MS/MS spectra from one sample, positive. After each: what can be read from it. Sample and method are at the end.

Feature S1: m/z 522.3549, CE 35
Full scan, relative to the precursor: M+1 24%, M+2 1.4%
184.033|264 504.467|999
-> Best ion formula, uncertain: C26H53NO7P+. This scan alone may not settle the call. Much of the strong signal is not assigned to this ion. Observed at 93.2 min.

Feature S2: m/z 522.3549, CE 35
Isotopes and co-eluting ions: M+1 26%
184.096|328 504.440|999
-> Best ion formula, uncertain: C26H53NO7P+. This scan alone may not settle the call. Much of the strong signal is not assigned to this ion. Observed at 93.4 min.

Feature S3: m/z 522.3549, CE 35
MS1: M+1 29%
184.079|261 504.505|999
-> Best ion formula, uncertain: C26H53NO7P+. Much of the strong signal is not assigned to this ion. Observed at 93.3 min.

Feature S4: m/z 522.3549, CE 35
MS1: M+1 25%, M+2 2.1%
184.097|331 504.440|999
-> Best ion formula, uncertain: C26H53NO7P+. This scan alone may not settle the call. Much of the strong signal is not assigned to this ion. Observed at 93.3 min.

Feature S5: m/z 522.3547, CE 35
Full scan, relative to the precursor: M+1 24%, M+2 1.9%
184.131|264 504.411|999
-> Best ion formula, uncertain: C26H53NO7P+. This scan alone may not settle the call. Much of the strong signal is not assigned to this ion. Observed at 93.2 min.

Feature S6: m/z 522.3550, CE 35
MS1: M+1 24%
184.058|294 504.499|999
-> Best ion formula, uncertain: C26H53NO7P+. This scan alone may not settle the call. Much of the strong signal is not assigned to this ion. Observed at 93.4 min.

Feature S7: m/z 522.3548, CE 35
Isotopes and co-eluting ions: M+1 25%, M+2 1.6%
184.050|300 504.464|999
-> Best ion formula, uncertain: C26H53NO7P+. This scan alone may not settle the call. Much of the strong signal is not assigned to this ion. Observed at 93.5 min.

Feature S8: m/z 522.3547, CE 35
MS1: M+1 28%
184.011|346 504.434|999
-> Best ion formula, uncertain: C26H53NO7P+. This scan alone may not settle the call. Much of the strong signal is not assigned to this ion. Observed at 93.2 min.

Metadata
Listed for the study as a whole: Petroselinum crispum, blank sample
Instrument: LTQ-FT (Thermo Fisher Scientific)
This injection: tissue: shoot; cultivar: Paramount; treatment: cultivation shelf grown
Title: LC-MS analysis of parsley
